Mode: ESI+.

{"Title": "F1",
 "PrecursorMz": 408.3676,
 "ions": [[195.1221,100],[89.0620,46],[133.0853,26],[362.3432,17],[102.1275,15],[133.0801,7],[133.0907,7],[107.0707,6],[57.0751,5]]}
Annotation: Ion formula probably C22H50NO5+. RT 2039 s.
Ranked candidates for C22H46O5 [M+NH4]+: 2-[2-[2-(2-tetradecoxyethoxy)ethoxy]ethoxy]ethanol, CCCCCCCCCCCCCCOCCOCCOCCOCCO, p=0.10; CCCCCCCCCCCCC(C)OCCOCCOCCOCCO (in silico), p=0.06; 2-[2-[2-(2-tetradecan-7-yloxyethoxy)ethoxy]ethoxy]ethanol, CCCCCCCC(CCCCCC)OCCOCCOCCOCCO, p=0.04; not listed, p=0.80
Peaks: m/z 107.0707 C4H11O3+; m/z 195.1221 C8H19O5+

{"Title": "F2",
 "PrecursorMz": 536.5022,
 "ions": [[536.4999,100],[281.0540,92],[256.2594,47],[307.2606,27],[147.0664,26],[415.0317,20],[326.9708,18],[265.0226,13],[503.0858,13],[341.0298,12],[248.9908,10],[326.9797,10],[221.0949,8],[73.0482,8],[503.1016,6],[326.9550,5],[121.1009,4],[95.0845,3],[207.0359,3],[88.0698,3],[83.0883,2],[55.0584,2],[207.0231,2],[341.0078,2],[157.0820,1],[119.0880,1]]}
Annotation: Reads as siloxane background ion. This scan alone may not settle the call. RT 2040 s.

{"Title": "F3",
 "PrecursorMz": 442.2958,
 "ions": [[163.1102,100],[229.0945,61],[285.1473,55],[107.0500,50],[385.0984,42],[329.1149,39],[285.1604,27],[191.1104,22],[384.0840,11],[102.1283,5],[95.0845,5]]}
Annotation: Small ions: 107.0500 C7H7O+, 102.1283 C6H16N+. RT 2040 s.

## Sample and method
Source given for the study: vinegar
MS platform: Agilent 5977B,  TripleTOF5600
Material: commercial vinegar
Project: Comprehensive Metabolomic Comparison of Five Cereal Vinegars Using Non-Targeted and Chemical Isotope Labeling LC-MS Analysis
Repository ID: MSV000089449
